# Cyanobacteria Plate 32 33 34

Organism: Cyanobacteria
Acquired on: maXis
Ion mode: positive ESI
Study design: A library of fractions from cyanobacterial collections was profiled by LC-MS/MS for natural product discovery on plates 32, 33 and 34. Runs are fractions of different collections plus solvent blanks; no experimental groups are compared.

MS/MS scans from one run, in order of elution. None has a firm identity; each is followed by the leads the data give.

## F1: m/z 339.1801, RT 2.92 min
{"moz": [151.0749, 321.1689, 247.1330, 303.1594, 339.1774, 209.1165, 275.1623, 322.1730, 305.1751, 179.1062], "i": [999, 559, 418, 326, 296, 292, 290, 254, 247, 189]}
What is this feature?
Ion C18H27O6+, likely [M+H]+ of C18H26O6; structure open.
Fragment ions: 151.0749 C9H11O2+; 179.1062 C11H15O2+; 209.1165 C12H17O3+; 247.1330 C15H19O3+ loss of C3H8O3; 275.1623 C17H23O3+ loss of CH2O2 + H2O; 303.1594 C18H23O4+ loss of 2 H2O; 321.1689 C18H25O5+ loss of H2O; 339.1774 C18H27O6+ precursor

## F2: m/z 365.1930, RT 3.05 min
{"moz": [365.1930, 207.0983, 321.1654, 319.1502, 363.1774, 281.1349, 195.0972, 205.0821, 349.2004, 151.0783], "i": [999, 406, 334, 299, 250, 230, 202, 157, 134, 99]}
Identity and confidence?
Losses from the precursor: C2H6O to 319.1502.

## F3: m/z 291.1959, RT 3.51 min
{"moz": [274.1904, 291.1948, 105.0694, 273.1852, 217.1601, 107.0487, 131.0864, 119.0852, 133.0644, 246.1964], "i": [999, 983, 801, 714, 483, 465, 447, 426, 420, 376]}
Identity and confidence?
Ion formula C18H27O3+; adduct and structure open.
Fragment ions: 105.0694 C8H9+; 107.0487 C7H7O+; 119.0852 C9H11+; 131.0864 C10H11+; 133.0644 C9H9O+; 217.1601 C15H21O+ loss of C3H6O2; 246.1964 C17H26O+•; 273.1852 C18H25O2+ loss of H2O; 291.1948 C18H27O3+ precursor

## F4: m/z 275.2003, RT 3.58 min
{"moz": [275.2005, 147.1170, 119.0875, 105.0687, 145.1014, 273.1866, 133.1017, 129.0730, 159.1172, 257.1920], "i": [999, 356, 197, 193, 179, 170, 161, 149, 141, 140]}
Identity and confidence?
Ion formula C18H27O2+; adduct and structure open.

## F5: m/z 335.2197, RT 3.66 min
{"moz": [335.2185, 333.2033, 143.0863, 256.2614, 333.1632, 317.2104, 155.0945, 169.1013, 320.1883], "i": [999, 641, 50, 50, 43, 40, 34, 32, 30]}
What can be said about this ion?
Ion C18H32NaO4+, likely [M+Na]+ of C18H32O4; structure open.

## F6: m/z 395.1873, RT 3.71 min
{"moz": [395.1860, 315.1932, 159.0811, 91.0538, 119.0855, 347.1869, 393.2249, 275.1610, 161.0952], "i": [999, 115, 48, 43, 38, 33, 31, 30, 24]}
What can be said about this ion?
Candidate ion formulas, none certain: C19H32NaO5S+ (89% of fragment height). Small ions: 119.0855 C9H11+, 91.0538 C7H7+.

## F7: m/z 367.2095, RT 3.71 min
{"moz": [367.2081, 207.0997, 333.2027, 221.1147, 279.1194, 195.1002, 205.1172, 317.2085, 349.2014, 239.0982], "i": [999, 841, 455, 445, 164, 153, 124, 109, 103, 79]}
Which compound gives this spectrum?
A weak lead: FA 18:2;O4, C18H32O6, [M+Na]+.
Fragment ions: 207.0997 C10H16NaO3+; 221.1147 C11H18NaO3+; 279.1194 C13H20NaO5+ loss of C5H12O; 367.2081 C18H32NaO6+ precursor

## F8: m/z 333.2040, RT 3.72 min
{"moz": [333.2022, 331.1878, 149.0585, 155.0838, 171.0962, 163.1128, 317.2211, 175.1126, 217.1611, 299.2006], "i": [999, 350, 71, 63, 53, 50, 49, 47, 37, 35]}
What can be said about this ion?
Best ion formula, uncertain: C18H30NaO4+.

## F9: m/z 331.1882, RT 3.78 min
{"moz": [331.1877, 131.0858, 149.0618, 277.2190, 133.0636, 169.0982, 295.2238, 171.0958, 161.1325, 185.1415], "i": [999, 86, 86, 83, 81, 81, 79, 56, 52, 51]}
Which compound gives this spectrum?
Best ion formula, uncertain: C18H28NaO4+. This scan alone may not settle the call.

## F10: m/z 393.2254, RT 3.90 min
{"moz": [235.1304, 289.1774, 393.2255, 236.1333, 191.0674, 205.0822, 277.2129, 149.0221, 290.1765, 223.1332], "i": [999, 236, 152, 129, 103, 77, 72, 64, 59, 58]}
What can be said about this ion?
Ion C20H34NaO6+, likely [M+Na]+ of C20H34O6; structure open.
Fragment ions: 191.0674 C9H12NaO3+; 205.0822 C10H14NaO3+; 223.1332 C13H19O3+; 235.1304 C12H20NaO3+; 277.2129 C16H30NaO2+; 289.1774 C16H26NaO3+; 393.2255 C20H34NaO6+ precursor

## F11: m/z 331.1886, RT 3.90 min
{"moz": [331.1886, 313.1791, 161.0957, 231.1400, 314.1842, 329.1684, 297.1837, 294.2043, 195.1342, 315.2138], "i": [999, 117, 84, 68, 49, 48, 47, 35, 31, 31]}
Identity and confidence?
Best ion formula, uncertain: C18H28NaO4+. This scan alone may not settle the call.
Fragment ions: 161.0957 C11H13O+; 195.1342 C10H20NaO2+; 313.1791 C18H26NaO3+ loss of H2O; 331.1886 C18H28NaO4+ precursor

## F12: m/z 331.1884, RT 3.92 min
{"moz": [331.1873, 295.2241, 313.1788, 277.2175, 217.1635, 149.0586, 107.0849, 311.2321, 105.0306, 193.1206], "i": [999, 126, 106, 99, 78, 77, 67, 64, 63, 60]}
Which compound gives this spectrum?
Best ion formula, uncertain: C18H28NaO4+.

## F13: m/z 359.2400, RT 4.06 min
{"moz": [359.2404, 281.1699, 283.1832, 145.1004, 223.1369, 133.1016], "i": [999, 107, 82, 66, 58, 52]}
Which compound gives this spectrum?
Best ion formula, uncertain: C17H36NaO6+. This ion alone may not settle the call.

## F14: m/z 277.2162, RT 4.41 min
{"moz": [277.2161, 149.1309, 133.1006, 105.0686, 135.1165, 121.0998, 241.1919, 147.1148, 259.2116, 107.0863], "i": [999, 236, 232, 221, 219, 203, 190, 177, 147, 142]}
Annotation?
Ion formula C18H29O2+; adduct and structure open. This scan alone may not settle the call.

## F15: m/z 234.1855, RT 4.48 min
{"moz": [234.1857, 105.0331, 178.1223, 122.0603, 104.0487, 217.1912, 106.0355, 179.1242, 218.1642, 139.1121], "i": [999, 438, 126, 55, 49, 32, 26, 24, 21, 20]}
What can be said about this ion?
Tentatively N,N-dibutylbenzamide, CCCCN(CCCC)C(=O)c1ccccc1 (C15H23NO, [M+H]+). Class: Benzene and substituted derivatives.
Fragment ions: 104.0487 C7H6N+; 105.0331 C7H5O+; 122.0603 C7H8NO+; 139.1121 C9H15O+ loss of C6H9N; 178.1223 C11H16NO+ loss of C4H8; 234.1857 C15H24NO+ precursor
Candidates for C15H23NO [M+H]+, with the chance of each: N,N-dibutylbenzamide, CCCCN(CCCC)C(=O)c1ccccc1 0.50; none of these 0.50
